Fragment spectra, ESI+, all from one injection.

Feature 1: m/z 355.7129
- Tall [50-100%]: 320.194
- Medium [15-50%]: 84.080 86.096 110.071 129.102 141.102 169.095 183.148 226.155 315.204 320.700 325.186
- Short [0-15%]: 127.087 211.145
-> Small ions: 141.102 C7H13N2O+, 127.087 C6H11N2O+, 86.096 C5H12N+, 84.080 C5H10N+. Possible markers: 86.096 (leucine or isoleucine immonium), 84.080 (lysine or pipecolate immonium). Elutes at 1.1 min.

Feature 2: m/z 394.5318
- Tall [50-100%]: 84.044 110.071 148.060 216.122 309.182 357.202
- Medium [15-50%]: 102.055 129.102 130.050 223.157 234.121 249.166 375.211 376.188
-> Small ions: 130.050 C5H8NO3+, 102.055 C4H8NO2+, 84.044 C4H6NO+. Possible markers: 84.044 (glutamate or glutamine fragment). Elutes at 1.0 min.

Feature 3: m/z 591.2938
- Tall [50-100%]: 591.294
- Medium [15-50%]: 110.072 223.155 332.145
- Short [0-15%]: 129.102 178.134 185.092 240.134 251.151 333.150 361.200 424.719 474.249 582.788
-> No annotation. Elutes at 1.0 min.

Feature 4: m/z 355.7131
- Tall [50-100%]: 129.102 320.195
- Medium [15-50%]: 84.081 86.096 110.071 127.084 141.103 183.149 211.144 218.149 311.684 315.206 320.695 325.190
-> Small ions: 141.103 C7H13N2O+, 86.096 C5H12N+, 84.081 C5H10N+. Possible markers: 86.096 (leucine or isoleucine immonium), 84.081 (lysine or pipecolate immonium). Elutes at 1.1 min.

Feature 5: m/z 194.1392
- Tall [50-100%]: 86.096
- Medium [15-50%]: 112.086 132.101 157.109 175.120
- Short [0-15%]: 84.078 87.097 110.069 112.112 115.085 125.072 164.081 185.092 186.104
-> C8H20NO4+; most likely C8H19NO4 as [M+H]+. No structure assigned. A better scan would help confirm this. Estimated probability 0.73. Elutes at 1.0 min.
Peak formulas, by exact mass: 132.101 C6H14NO2+; 112.112 C7H14N+; 86.096 C5H12N+

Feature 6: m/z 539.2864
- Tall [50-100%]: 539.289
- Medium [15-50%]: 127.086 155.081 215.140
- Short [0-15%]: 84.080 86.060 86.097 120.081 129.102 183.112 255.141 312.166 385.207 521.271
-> Small ions: 86.097 C5H12N+, 86.060 C4H8NO+, 84.080 C5H10N+. Possible markers: 86.097 (leucine or isoleucine immonium), 84.080 (lysine or pipecolate immonium). Elutes at 1.0 min.

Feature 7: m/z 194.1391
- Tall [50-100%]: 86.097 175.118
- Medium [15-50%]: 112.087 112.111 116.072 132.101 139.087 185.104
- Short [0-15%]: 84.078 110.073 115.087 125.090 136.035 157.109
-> C8H20NO4+; most likely C8H19NO4 as [M+H]+. No structure assigned. A better scan would help confirm this. Estimated probability 0.74. Elutes at 1.0 min.
Peak formulas, by exact mass: 132.101 C6H14NO2+; 112.111 C7H14N+; 86.097 C5H12N+

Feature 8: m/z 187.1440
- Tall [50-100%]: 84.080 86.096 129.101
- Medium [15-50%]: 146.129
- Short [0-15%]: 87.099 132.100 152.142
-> C9H19N2O2+; most likely C9H18N2O2 as [M+H]+. No structure assigned. Estimated probability 0.79. Elutes at 1.0 min.
Peak formulas, by exact mass: 86.096 C5H12N+; 84.080 C5H10N+

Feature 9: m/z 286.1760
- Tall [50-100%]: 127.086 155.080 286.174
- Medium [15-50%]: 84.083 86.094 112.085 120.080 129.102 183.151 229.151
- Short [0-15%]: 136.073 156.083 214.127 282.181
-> C13H24N3O4+; most likely C13H23N3O4 as [M+H]+. No structure assigned. Estimated probability 0.90. Elutes at 1.1 min.
Peak formulas, by exact mass: 286.174 precursor; 155.080 C7H11N2O2+; 127.086 C6H11N2O+
Structure candidates for C13H23N3O4 [M+H]+, most likely first: Gly-Pro-Ile, CCC(C)C(NC(=O)C1CCCN1C(=O)CN)C(=O)O, p=14%; Gly-Pro-Leu, CC(C)CC(NC(=O)C1CCCN1C(=O)CN)C(=O)O, p=9%; CCC(C)C(NC(=O)N1CCCC(C(N)=O)C1)C(=O)O, p=3%; other, p=74%

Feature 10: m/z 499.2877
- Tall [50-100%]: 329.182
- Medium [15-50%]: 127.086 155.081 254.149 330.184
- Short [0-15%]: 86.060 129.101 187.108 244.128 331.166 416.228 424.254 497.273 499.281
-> Best ion formula, uncertain: C22H39N6O7+. Estimated probability 0.67. Elutes at 1.0 min.
Peak formulas, by exact mass: 499.281 precursor; 424.254 C20H34N5O5+; 416.228 C21H30N5O4+; 329.182 C14H25N4O5+; 254.149 C12H20N3O3+; 244.128 C10H18N3O4+; 187.108 C8H15N2O3+; 155.081 C7H11N2O2+; 127.086 C6H11N2O+; 86.060 C4H8NO+

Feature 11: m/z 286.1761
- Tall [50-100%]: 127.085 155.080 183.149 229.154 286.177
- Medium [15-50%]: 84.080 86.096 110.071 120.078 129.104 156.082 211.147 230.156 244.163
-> C13H24N3O4+; most likely C13H23N3O4 as [M+H]+. No structure assigned. Estimated probability 0.86. Elutes at 1.1 min.
Peak formulas, by exact mass: 286.177 precursor; 244.163 C11H22N3O3+; 229.154 C11H21N2O3+; 183.149 C10H19N2O+; 155.080 C7H11N2O2+; 110.071 C5H8N3+; 86.096 C5H12N+; 84.080 C5H10N+
Structure candidates for C13H23N3O4 [M+H]+, most likely first: Gly-Pro-Leu, CC(C)CC(NC(=O)C1CCCN1C(=O)CN)C(=O)O, p=7%; Gly-Pro-Ile, CCC(C)C(NC(=O)C1CCCN1C(=O)CN)C(=O)O, p=4%; CC(C)CC1NC(=O)C(CCCN)NC(=O)COC1=O (in silico), p=4%; CCC(C)C1NC(=O)C(CCCN)NC(=O)COC1=O (in silico), p=3%; other, p=82%

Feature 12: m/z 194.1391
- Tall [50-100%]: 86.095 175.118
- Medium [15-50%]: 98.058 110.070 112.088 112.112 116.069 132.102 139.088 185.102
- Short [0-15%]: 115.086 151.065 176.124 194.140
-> Best ion formula, uncertain: C8H20NO4+. A better scan would help confirm this. Elutes at 1.0 min.

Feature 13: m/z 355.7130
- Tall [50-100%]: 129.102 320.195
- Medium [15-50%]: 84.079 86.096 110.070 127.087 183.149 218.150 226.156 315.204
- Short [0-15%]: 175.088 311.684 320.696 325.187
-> Small ions: 86.096 C5H12N+, 84.079 C5H10N+. Possible markers: 86.096 (leucine or isoleucine immonium), 84.079 (lysine or pipecolate immonium). Elutes at 1.0 min.

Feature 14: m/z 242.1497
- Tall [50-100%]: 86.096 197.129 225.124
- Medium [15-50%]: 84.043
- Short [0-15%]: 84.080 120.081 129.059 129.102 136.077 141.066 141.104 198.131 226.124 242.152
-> [M+H]+ of C11H19N3O3; a weak lead is CC(C)CC1NC(=O)C(CCC(N)=O)NC1=O or something close to it. Estimated probability 0.60. Elutes at 1.1 min.
Peak formulas, by exact mass: 225.124 C11H17N2O3+; 197.129 C10H17N2O2+; 141.066 C6H9N2O2+; 86.096 C5H12N+; 84.080 C5H10N+; 84.043 C4H6NO+
Structure candidates for C11H19N3O3 [M+H]+, most likely first: CC(C)CC1NC(=O)C(CCC(N)=O)NC1=O, p=60%; 3-(5-butan-2-yl-3,6-dioxopiperazin-2-yl)propanamide, CCC(C)C1NC(=O)C(CCC(N)=O)NC1=O (in silico), p=3%; other, p=37%

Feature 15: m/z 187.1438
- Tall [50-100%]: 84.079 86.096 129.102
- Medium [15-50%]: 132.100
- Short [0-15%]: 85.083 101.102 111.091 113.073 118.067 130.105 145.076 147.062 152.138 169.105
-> C9H19N2O2+; most likely C9H18N2O2 as [M+H]+. No structure assigned. A better scan would help confirm this. Estimated probability 0.76. Elutes at 1.1 min.
Peak formulas, by exact mass: 132.100 C6H14NO2+; 111.091 C6H11N2+; 86.096 C5H12N+

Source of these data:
Species named by the depositors: Homo sapiens
Acquired on: maXis
Medium: reinforced clostridial medium
Material: culture supernatant
Setting: aerobic
Strain: Klebsiella oxytoca MIT 09-7231
Extract: SPE, 100% methanol elution
Method: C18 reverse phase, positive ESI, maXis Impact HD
Dataset: HMP cultures full set
Accession: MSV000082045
